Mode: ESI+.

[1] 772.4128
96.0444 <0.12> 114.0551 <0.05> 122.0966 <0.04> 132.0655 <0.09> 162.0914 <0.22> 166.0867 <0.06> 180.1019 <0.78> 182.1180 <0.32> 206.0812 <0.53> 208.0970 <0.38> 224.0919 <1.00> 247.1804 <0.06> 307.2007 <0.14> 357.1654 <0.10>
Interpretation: Small ions: 166.0867 C9H12NO2+, 132.0655 C5H10NO3+, 114.0551 C5H8NO2+, 96.0444 C5H6NO+. RT 4.2 min.

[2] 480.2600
71.0495 <0.11> [C4H7O+] 85.0286 <0.10> [C4H5O2+] 99.0440 <0.33> [C5H7O2+] 107.0491 <1.00> [C7H7O+] 109.0648 <0.07> [C7H9O+] 125.0961 <0.10> [C8H13O+] 133.0647 <0.08> [C9H9O+] 133.1011 <0.08> [C10H13+] 147.0802 <0.12> [C10H11O+] 149.0957 <0.07> [C10H13O+] 189.1272 <0.27> [C13H17O+] 247.1689 <0.16> [C16H23O2+] 283.1687 <0.41> [C19H23O2+] 480.2633 <0.07> [C25H38NO8+ precursor]
Interpretation: [M+NH4]+ of C25H34O8; probably OCC1OC(OC(CCCCc2ccc(O)cc2)CCc2ccc(O)cc2)C(O)C(O)C1O or a near isomer. Estimated probability 0.72. RT 3.9 min.
Chance of each structure for C25H34O8 [M+NH4]+: OCC1OC(OC(CCCCc2ccc(O)cc2)CCc2ccc(O)cc2)C(O)C(O)C1O (0.72); OCC1OC(Oc2ccc(CCCCC(O)CCc3ccc(O)cc3)cc2)C(O)C(O)C1O (0.07); not listed (0.21)

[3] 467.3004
81.0700 <0.16> [C6H9+] 85.0649 <1.00> [C5H9O+] 95.0852 <0.17> [C7H11+] 99.0804 <0.36> [C6H11O+] 107.0852 <0.19> [C8H11+] 111.0804 <0.81> [C7H11O+] 119.0854 <0.19> [C9H11+] 125.0600 <0.16> [C7H9O2+] 125.0957 <0.19> [C8H13O+] 145.1008 <0.17> [C11H13+] 251.1251 <0.33> 395.2583 <0.35> [C26H35O3+ (H8O4 lost)] 413.2694 <0.46> [C26H37O4+ (3 H2O lost)] 431.2802 <0.19> [C26H39O5+ (2 H2O lost)]
Interpretation: Likely formula C26H42O7 ([M+H]+, ion C26H43O7+). Estimated probability 0.75. RT 4.1 min.

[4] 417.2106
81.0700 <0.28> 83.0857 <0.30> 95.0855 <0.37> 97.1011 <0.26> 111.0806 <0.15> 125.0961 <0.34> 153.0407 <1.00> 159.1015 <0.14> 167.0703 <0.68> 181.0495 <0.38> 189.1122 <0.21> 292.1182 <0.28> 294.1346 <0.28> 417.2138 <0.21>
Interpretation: Small ions: 159.1015 C8H15O3+, 125.0961 C8H13O+, 111.0806 C7H11O+, 97.1011 C7H13+, 95.0855 C7H11+, 83.0857 C6H11+, 81.0700 C6H9+. RT 3.8 min.

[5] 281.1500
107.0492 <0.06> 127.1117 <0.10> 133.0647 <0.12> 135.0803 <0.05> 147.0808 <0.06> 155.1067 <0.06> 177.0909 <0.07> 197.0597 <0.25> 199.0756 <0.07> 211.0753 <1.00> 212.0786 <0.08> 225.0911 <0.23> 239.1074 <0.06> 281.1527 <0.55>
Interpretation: Small ions: 155.1067 C9H15O2+, 135.0803 C9H11O+, 127.1117 C8H15O+, 107.0492 C7H7O+. RT 4.0 min.

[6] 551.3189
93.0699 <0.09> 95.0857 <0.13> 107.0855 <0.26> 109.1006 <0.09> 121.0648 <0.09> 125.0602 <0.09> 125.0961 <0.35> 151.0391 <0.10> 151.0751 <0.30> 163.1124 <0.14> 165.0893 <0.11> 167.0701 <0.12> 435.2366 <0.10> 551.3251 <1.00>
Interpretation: Small ions: 125.0961 C8H13O+, 125.0602 C7H9O2+, 121.0648 C8H9O+, 109.1006 C8H13+, 107.0855 C8H11+, 95.0857 C7H11+, 93.0699 C7H9+. RT 4.0 min.

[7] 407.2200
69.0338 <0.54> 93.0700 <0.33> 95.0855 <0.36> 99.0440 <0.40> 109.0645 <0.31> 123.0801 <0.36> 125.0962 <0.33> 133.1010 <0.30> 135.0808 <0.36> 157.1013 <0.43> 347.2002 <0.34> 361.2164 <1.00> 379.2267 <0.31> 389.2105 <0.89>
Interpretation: Ranked ion formulas (unconfirmed): C26H31O4+, score 0.72; C18H35N2O6S+, score 0.11. Assuming C26H31O4+: fragment formulas: 389.2105 C26H29O3+, 379.2267 C25H31O3+, 361.2164 C25H29O2+, 347.2002 C24H27O2+, 157.1013 C12H13+, 135.0808 C9H11O+, 133.1010 C10H13+, 125.0962 C8H13O+, 123.0801 C8H11O+, 109.0645 C7H9O+, 99.0440 C5H7O2+, 95.0855 C7H11+, 93.0700 C7H9+, 69.0338 C4H5O+. Precursor loses H2O to 389.2105, CO to 379.2267, C2H4O2 to 347.2002. RT 4.0 min.

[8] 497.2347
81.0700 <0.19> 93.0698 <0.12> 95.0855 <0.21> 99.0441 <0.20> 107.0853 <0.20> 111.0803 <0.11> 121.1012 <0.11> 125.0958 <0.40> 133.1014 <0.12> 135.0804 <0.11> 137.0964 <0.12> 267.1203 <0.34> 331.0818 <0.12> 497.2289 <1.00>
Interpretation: Ranked ion formulas (unconfirmed): C29H37O5S+, score 0.25; C23H38NaO10+, score 0.16. Small ions: 137.0964 C9H13O+, 135.0804 C9H11O+, 133.1014 C10H13+, 125.0958 C8H13O+, 111.0803 C7H11O+, 107.0853 C8H11+, 99.0441 C5H7O2+, 95.0855 C7H11+, 93.0698 C7H9+, 81.0700 C6H9+. RT 4.3 min.

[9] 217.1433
55.0548 <0.57> [C4H7+] 57.0340 <0.21> [C3H5O+] 69.0702 <0.21> [C5H9+] 79.0544 <0.34> [C6H7+] 81.0701 <0.25> [C6H9+] 83.0856 <0.33> [C6H11+] 95.0856 <0.26> [C7H11+] 96.0889 <0.19> 97.1012 <1.00> [C7H13+] 107.0855 <0.41> [C8H11+] 125.0961 <0.59> [C8H13O+ (C3H8O3 lost)] 157.1012 <0.23> 159.1168 <0.23> 217.1434 <0.82> [C11H21O4+ precursor]
Interpretation: A weak lead: MG 8:0;O, C11H22O5, [M+H-H2O]+. Estimated probability 0.78. RT 4.2 min.

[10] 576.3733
60.0448 <1.00> [C2H6NO+] 83.0856 <0.08> [C6H11+] 99.0805 <0.08> [C6H11O+] 109.1012 <0.09> [C8H13+] 125.0962 <0.05> [C8H13O+] 142.1228 <0.11> [C8H16NO+] 160.1330 <0.12> [C8H18NO2+] 175.0968 <0.10> [C8H15O4+] 196.1329 <0.07> [C11H18NO2+] 213.1120 <0.35> [C11H17O4+] 229.1430 <0.10> [C12H21O4+] 231.1228 <0.14> [C11H19O5+] 385.2232 <0.11> [C20H33O7+] 576.3718 <0.09> [C29H54NO10+ precursor]
Interpretation: Tentative composition C29H54NO10+. Estimated probability 0.59. RT 4.4 min.

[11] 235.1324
81.0701 <0.31> [C6H9+] 93.0698 <0.39> [C7H9+] 105.0700 <0.39> [C8H9+] 107.0855 <0.37> [C8H11+] 119.0855 <0.40> [C9H11+] 133.1008 <0.30> [C10H13+] 147.0806 <0.32> [C10H11O+ (C4H8O2 lost)] 149.0962 <0.50> [C10H13O+ (C4H6O2 lost)] 175.0749 <0.33> [C11H11O2+ (C3H8O lost)] 175.1118 <0.45> [C12H15O+ (C2H4O2 lost)] 176.1058 <0.53> 189.1271 <0.40> [C13H17O+ (CH2O2 lost)] 217.1228 <0.41> [C14H17O2+ (H2O lost)] 235.1318 <1.00> [C14H19O3+ precursor]
Interpretation: Likely formula C14H18O3 ([M+H]+, ion C14H19O3+). Estimated probability 0.84. RT 3.9 min.

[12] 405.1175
95.0855 <0.08> [C7H11+] 107.0855 <0.08> [C8H11+] 109.0646 <0.09> [C7H9O+] 135.0803 <0.08> [C9H11O+] 167.0700 <0.15> [C9H11O3+] 263.0813 <0.27> 281.0907 <0.12> 301.1537 <0.31> 309.0866 <0.19> 357.0601 <0.10> [C18H13O8+ (C2H8O lost)] 375.0706 <0.77> [C18H15O9+ (C2H6 lost)] 389.0871 <0.09> [C19H17O9+ (CH4 lost)] 390.0945 <0.23> [C19H18O9+•] 405.1179 <1.00> [C20H21O9+ precursor]
Interpretation: Tentative composition C20H21O9+. Estimated probability 0.84. RT 4.2 min.

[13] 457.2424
55.0547 <0.27> [C4H7+] 67.0545 <0.36> [C5H7+] 83.0855 <0.43> [C6H11+] 95.0854 <0.28> [C7H11+] 97.1012 <0.54> [C7H13+] 107.0853 <0.47> [C8H11+] 121.1012 <0.58> 125.0960 <0.67> [C8H13O+] 131.0855 <0.39> [C10H11+] 149.0961 <1.00> [C10H13O+] 167.1066 <0.34> [C10H15O2+] 189.1122 <0.35> [C9H17O4+] 227.1272 <0.35> [C12H19O4+] 457.2418 <0.27> [C23H37O9+ precursor]
Interpretation: Tentative composition C23H37O9+. Estimated probability 0.56. RT 4.3 min.

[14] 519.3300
93.0699 <0.59> [C7H9+] 95.0855 <0.50> [C7H11+] 99.0440 <0.57> [C5H7O2+] 107.0855 <0.72> [C8H11+] 109.0648 <0.46> [C7H9O+] 109.1012 <0.57> [C8H13+] 121.1014 <0.55> 123.0802 <0.50> [C8H11O+] 125.0960 <1.00> [C8H13O+] 133.1015 <0.45> [C10H13+] 149.0958 <0.48> [C10H13O+] 151.0390 <0.60> [C8H7O3+] 163.1118 <0.67> [C11H15O+] 165.0913 <0.53> [C10H13O2+]
Interpretation: Likely formula C30H46O7 ([M+H]+, ion C30H47O7+). Estimated probability 0.71. RT 4.3 min.
Chance of each structure for C30H46O7 [M+H]+: Cucurbitacin F, CC(C)(O)C=CC(=O)C(C)(O)C1C(O)CC2(C)C3CC=C4C(CC(O)C(O)C4(C)C)C3(C)C(=O)CC12C (0.13); not listed (0.87)

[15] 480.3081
86.0964 <0.07> [C5H12N+] 104.1069 <1.00> [C5H14NO+] 125.0960 <0.10> [C8H13O+] 184.0733 <0.28> [C5H15NO4P+]
Interpretation: A weak lead: LPC 15:1, C23H46NO7P, [M+H]+. Estimated probability 0.54. RT 4.2 min.

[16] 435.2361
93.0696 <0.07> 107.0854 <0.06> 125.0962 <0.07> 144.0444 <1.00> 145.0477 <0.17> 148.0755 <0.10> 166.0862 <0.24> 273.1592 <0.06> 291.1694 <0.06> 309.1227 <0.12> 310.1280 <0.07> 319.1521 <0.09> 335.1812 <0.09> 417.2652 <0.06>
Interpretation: Small ions: 125.0962 C8H13O+, 107.0854 C8H11+, 93.0696 C7H9+. RT 4.2 min.

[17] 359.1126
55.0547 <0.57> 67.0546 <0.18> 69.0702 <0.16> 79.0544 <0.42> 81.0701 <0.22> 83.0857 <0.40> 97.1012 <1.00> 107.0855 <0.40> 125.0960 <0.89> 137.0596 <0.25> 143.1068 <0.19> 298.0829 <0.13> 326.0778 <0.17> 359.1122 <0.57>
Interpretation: Ranked ion formulas (unconfirmed): C19H19O7+, score 0.87. Top candidate: [M+H]+ of C19H18O7. Assuming C19H19O7+: fragments: 137.0596 C8H9O2+, 125.0960 C8H13O+, 107.0855 C8H11+, 97.1012 C7H13+, 83.0857 C6H11+, 81.0701 C6H9+, 79.0544 C6H7+, 69.0702 C5H9+, 67.0546 C5H7+, 55.0547 C4H7+. RT 4.1 min.

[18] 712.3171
71.0494 <0.15> [C4H7O+] 127.0753 <0.21> [C7H11O2+] 131.0703 <0.07> [C6H11O3+] 137.0596 <0.13> [C8H9O2+] 145.0858 <1.00> [C7H13O3+] 151.0755 <0.20> [C9H11O2+] 163.0754 <0.09> [C10H11O2+] 177.0910 <0.08> [C11H13O2+] 189.0910 <0.06> [C12H13O2+] 227.1068 <0.05> [C15H15O2+] 255.1017 <0.05> [C16H15O3+] 287.1281 <0.15> [C17H19O4+] 313.1425 <0.14> [C19H21O4+] 331.1533 <0.26> [C19H23O5+]
Interpretation: Tentative composition C34H50NO15+. Estimated probability 0.77. RT 3.9 min.

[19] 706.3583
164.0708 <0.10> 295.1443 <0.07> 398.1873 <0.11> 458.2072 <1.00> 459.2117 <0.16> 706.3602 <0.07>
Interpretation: No confident match or formula. RT 4.2 min.

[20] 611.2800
167.0702 <0.08> [C9H11O3+] 180.1018 <1.00> [C10H14NO2+] 181.0490 <0.10> 202.0837 <0.08> [C10H13NNaO2+] 278.1387 <0.13> [C15H20NO4+] 279.1472 <0.13> [C16H20N2NaO+] 303.1695 <0.27> [C17H23N2O3+] 311.1364 <0.16> [C16H20N2NaO3+] 323.1364 <0.09> [C17H20N2NaO3+] 356.1730 <0.08> [C21H23N3NaO+] 370.1892 <0.20> [C22H25N3NaO+] 384.2045 <0.10> [C23H27N3NaO+] 428.1951 <0.17> 611.2782 <0.22> [C33H40N4NaO6+ precursor]
Interpretation: Likely formula C33H40N4O6 ([M+Na]+, ion C33H40N4NaO6+). Estimated probability 0.75. RT 4.3 min.
Chance of each structure for C33H40N4O6 [M+Na]+: C=CC1=C(C)C(Cc2[nH]c(Cc3[nH]c(CC4NC(=O)C(C)=C4C=C)c(C)c3CCC(=O)O)c(CCC(=O)O)c2C)NC1=O (0.23); not listed (0.77)

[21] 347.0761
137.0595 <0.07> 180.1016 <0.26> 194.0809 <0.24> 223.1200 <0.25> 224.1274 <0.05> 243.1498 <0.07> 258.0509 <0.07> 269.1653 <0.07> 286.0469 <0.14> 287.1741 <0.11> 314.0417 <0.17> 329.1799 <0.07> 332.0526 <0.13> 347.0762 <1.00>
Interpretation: Unknown. RT 4.3 min.

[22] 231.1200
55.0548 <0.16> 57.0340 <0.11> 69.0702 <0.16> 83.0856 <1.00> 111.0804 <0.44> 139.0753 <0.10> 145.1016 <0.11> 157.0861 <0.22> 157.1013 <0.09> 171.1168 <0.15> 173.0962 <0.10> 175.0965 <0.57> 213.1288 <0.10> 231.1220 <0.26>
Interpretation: Ranked ion formulas (unconfirmed): C9H20NaO5+, score 0.22. Small ions: 171.1168 C13H15+, 157.1013 C12H13+, 157.0861 C8H13O3+, 145.1016 C11H13+, 69.0702 C5H9+, 55.0548 C4H7+. RT 4.1 min.

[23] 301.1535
95.0855 <0.02> [C7H11+] 148.0756 <0.06> [C9H10NO+] 181.0650 <0.03> [C13H9O+] 214.1457 <0.03> [C14H18N2+•] 226.0628 <0.02> [C14H10O3+•] 227.1176 <0.02> [C14H15N2O+ (C3H6O2 lost)] 241.0860 <0.04> [C15H13O3+ (C2H8N2 lost)] 241.1349 <0.03> 242.1405 <0.03> [C15H18N2O+•] 257.1646 <0.02> [C16H21N2O+ (CO2 lost)] 259.1442 <0.05> [C15H19N2O2+ (C2H2O lost)] 269.0801 <0.06> 273.1595 <0.22> [C16H21N2O2+ (CO lost)] 301.1539 <1.00> [C17H21N2O3+ precursor]
Interpretation: Tentative composition C17H21N2O3+. This scan alone may not settle the call. Estimated probability 0.78. RT 4.1 min.

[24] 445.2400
81.0701 <0.63> [C6H9+] 83.0856 <1.00> [C6H11+] 93.0698 <0.57> [C7H9+] 95.0855 <0.68> [C7H11+] 97.1012 <0.54> [C7H13+] 99.0441 <0.60> [C5H7O2+] 107.0856 <0.68> [C8H11+] 109.1012 <0.61> [C8H13+] 111.0803 <0.57> [C7H11O+] 119.0852 <0.71> [C9H11+] 123.0802 <0.54> [C8H11O+] 125.0961 <0.91> [C8H13O+] 133.1011 <0.91> [C10H13+] 137.0959 <0.83> [C9H13O+]
Interpretation: Tentative composition C20H38NaO9+. This ion alone may not settle the call. Estimated probability 0.82. RT 4.2 min.

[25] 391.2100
93.0697 <0.10> [C7H9+] 99.0440 <0.15> [C5H7O2+] 107.0857 <0.15> [C8H11+] 109.0647 <0.13> [C7H9O+] 119.0852 <0.10> [C9H11+] 121.0647 <0.10> [C8H9O+] 123.0801 <0.13> [C8H11O+] 125.0961 <0.11> [C8H13O+] 127.1115 <0.10> [C8H15O+] 135.0800 <0.10> [C9H11O+] 149.0960 <0.15> [C10H13O+] 161.0961 <0.13> [C11H13O+] 163.1114 <0.13> [C11H15O+] 391.2083 <1.00> [C20H32NaO6+ precursor]
Interpretation: Likely formula C20H32O6 ([M+Na]+, ion C20H32NaO6+). This ion alone may not settle the call. Estimated probability 0.75. RT 4.3 min.

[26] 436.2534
83.0857 <0.14> [C6H11+] 107.0855 <0.12> [C8H11+] 125.0962 <0.22> [C8H13O+] 130.0651 <0.25> 144.0444 <1.00> 145.0482 <0.13> 189.1120 <0.12> [C9H17O4+] 213.1120 <0.13> [C11H17O4+] 227.1277 <0.19> [C12H19O4+] 231.1222 <0.18> [C11H19O5+] 245.1383 <0.15> [C12H21O5+] 319.1516 <0.35> 320.1564 <0.15> 401.2161 <0.13> [C20H33O8+ (H2O + NH3 lost)]
Interpretation: Tentative composition C20H38NO9+. This ion alone may not settle the call. Estimated probability 0.85. RT 4.3 min.

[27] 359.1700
55.0546 <0.25> [C4H7+] 83.0857 <0.33> [C6H11+] 87.0442 <0.77> [C4H7O2+] 97.1012 <0.82> [C7H13+] 107.0857 <0.32> [C8H11+] 115.0390 <0.46> [C5H7O3+] 125.0960 <1.00> [C8H13O+] 135.0807 <0.23> [C9H11O+] 189.1120 <0.74> [C9H17O4+] 189.1277 <0.28> [C13H17O+] 227.1270 <0.30> [C12H19O4+] 230.1207 <0.49> 253.0862 <0.22> 327.1229 <0.35>
Interpretation: Tentative composition C17H27O8+. RT 3.8 min.

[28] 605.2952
180.1019 <0.07> [C10H14NO2+] 255.1122 <0.05> [C15H15N2O2+] 287.1374 <0.06> 299.1363 <0.24> [C14H21NO6+•] 301.1535 <0.37> [C17H21N2O3+] 315.1333 <1.00> [C17H19N2O4+] 316.1369 <0.05> 330.0956 <0.28> [C15H14N4O5+•] 480.2134 <0.05> [C26H30N3O6+]
Interpretation: Likely formula C33H40N4O7 ([M+H]+, ion C33H41N4O7+). Estimated probability 0.78. RT 3.8 min.

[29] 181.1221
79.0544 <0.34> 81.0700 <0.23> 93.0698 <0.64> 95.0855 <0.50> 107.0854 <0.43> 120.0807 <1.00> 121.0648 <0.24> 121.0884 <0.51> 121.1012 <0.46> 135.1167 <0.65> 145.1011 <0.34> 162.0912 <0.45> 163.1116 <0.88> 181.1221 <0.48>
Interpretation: Precursor loses H2O to 163.1116, 2 H2O to 145.1011, CH2O2 to 135.1167. Small ions: 163.1116 C11H15O+, 135.1167 C10H15+, 121.0648 C8H9O+, 120.0807 C8H10N+, 107.0854 C8H11+, 95.0855 C7H11+, 93.0698 C7H9+, 81.0700 C6H9+, 79.0544 C6H7+. RT 3.9 min.

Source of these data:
Organism or sample type: Homo sapiens
MS platform: Q Exactive
Study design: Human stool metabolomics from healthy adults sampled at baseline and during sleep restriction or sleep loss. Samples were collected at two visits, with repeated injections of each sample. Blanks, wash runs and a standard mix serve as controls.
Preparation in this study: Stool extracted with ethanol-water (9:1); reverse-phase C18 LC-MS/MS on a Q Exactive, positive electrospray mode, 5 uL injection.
Sample metadata: time: visit 2; method: C18 reverse phase, positive mode, Q Exactive; extract: ethanol-water (9:1); treatment: sleep restriction/sleep loss; material: stool
Study: ONR Primary - Stool
Accession: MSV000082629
